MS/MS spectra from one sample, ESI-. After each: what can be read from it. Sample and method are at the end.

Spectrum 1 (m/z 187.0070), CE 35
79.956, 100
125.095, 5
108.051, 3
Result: Tentative composition C7H7O4S-.

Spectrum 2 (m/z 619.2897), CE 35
315.048, 100 "C9H16O10P-"
303.233, 68 "C20H31O2-"
482.876, 56
241.012, 48 "C6H10O8P-"
223.001, 25 "C6H8O7P-"
551.800, 23
550.861, 22
414.889, 20
550.798, 19
551.248, 19
482.812, 14
444.242, 14 "C26H37O4P-•"
550.245, 13
333.059, 11 "C9H18O11P-"
539.249, 9
551.712, 7
550.865, 6
444.206, 6
304.236, 6
573.861, 5
316.053, 4
551.865, 4
550.700, 4
259.243, 3
Result: Likely formula C29H49O12P ([M-H]-, ion C29H48O12P-). (p = 1.00).

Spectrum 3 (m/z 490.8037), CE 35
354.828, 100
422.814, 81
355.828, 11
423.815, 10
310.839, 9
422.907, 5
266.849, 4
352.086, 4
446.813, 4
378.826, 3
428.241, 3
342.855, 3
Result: Likely inorganic or metal-containing ion. (p = 0.80).

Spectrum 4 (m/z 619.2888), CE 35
315.048, 100 "C9H16O10P-"
303.232, 69 "C20H31O2-"
241.011, 52 "C6H10O8P-"
551.248, 29
444.241, 27
482.876, 27
223.001, 25 "C6H8O7P-"
539.248, 20
550.245, 19
550.864, 18
551.179, 17
367.158, 15
551.062, 15
229.053, 13
444.205, 12
333.059, 11 "C9H18O11P-"
414.889, 9
304.236, 9
551.798, 8
483.202, 6
259.242, 6 "C19H31-"
442.226, 6
550.792, 4
385.170, 4
540.252, 4
443.230, 4
316.051, 3
584.182, 3
Result: Likely formula C29H49O12P ([M-H]-, ion C29H48O12P-). (p = 1.00).

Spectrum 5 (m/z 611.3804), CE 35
593.369, 100 "C33H53O9- loss of H2O"
594.372, 22
551.358, 15 "C31H51O8- loss of C2H4O2"
436.237, 14
566.177, 11
493.353, 9 "C29H49O6- loss of C4H6O4"
575.156, 5
543.187, 5
543.134, 5
593.166, 4
552.361, 3
565.172, 3
Result: Tentative composition C33H55O10-. (p = 0.80).

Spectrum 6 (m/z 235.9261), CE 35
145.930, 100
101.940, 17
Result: Likely inorganic or metal-containing ion. (p = 0.65).

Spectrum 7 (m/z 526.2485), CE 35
446.291, 100 "C26H40NO5- loss of SO3"
447.294, 20
Result: Likely formula C26H41NO8S ([M-H]-, ion C26H40NO8S-). (p = 0.72).
Structure candidates for C26H41NO8S [M-H]-, most likely first: CC(CCC(=O)NCC(=O)O)C1CCC2C3C(O)C=C4CC(OS(=O)(=O)O)CCC4(C)C3CCC12C (0.11); something else (0.89)

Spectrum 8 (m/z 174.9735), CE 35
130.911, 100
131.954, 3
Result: Likely inorganic or metal-containing ion. (p = 0.65).

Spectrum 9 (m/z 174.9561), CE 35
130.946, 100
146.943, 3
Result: Likely inorganic or metal-containing ion. This scan alone may not settle the call. (p = 0.78).

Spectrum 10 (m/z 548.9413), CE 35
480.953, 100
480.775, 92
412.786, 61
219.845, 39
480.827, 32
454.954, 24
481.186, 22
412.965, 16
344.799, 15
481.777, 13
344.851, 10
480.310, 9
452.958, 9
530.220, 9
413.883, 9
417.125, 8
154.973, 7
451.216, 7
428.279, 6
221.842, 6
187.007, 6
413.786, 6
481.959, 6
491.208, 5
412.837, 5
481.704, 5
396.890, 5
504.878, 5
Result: Likely inorganic or metal-containing ion. (p = 0.80).

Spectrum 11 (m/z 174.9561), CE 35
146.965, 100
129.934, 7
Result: Tentative composition CH5O6P2-. Some main peaks are unassigned, so the spectrum may be mixed.

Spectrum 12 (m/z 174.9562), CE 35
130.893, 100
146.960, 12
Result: Likely inorganic or metal-containing ion. (p = 0.80).

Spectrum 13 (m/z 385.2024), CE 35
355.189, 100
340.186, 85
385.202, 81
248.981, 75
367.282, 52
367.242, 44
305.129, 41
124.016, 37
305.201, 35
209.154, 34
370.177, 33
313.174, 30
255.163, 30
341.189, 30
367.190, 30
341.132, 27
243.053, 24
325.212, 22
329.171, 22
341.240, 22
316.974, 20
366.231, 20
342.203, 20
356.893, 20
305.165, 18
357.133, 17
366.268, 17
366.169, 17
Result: Tentative composition C23H29O5-. Some main peaks are unassigned, so the spectrum may be mixed.

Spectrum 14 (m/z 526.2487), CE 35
446.231, 100 "C25H34O7-•"
447.193, 24 "C20H33NO8S-•"
Result: Tentative composition C26H40NO8S-. This scan alone may not settle the call. (p = 0.83).

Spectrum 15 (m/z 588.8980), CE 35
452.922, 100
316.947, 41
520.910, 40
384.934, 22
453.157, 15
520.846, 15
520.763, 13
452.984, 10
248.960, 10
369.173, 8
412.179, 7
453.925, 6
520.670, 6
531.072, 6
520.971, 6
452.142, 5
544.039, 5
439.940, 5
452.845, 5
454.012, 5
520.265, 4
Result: Likely inorganic or metal-containing ion. (p = 0.80).

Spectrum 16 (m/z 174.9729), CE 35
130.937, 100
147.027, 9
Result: Likely inorganic or metal-containing ion. (p = 0.65).

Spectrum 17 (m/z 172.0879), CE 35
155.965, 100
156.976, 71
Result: Ion formula C10H10N3-; adduct and structure open. This scan alone may not settle the call. Some main peaks are unassigned, so the spectrum may be mixed.

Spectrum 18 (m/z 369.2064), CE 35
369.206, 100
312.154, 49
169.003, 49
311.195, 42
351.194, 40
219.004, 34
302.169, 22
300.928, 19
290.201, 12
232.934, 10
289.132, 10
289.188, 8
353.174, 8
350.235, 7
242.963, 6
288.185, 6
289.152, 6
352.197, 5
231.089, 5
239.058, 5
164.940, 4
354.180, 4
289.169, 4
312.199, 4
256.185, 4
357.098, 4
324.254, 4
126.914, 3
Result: Tentative composition C23H29O4-.

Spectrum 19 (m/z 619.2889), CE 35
315.048, 100 "C9H16O10P-"
303.232, 64 "C20H31O2-"
551.179, 60
241.011, 51 "C6H10O8P-"
551.247, 27
223.001, 27 "C6H8O7P-"
482.876, 23
550.863, 22
444.242, 19
550.244, 16
552.181, 13
539.249, 13
333.059, 10 "C9H18O11P-"
304.236, 10
414.889, 9
551.061, 9
367.158, 7
444.206, 7
229.053, 6
483.201, 5
259.242, 5 "C19H31-"
551.797, 4
552.246, 3
482.787, 3
Result: Likely formula C29H49O12P ([M-H]-, ion C29H48O12P-). (p = 1.00).
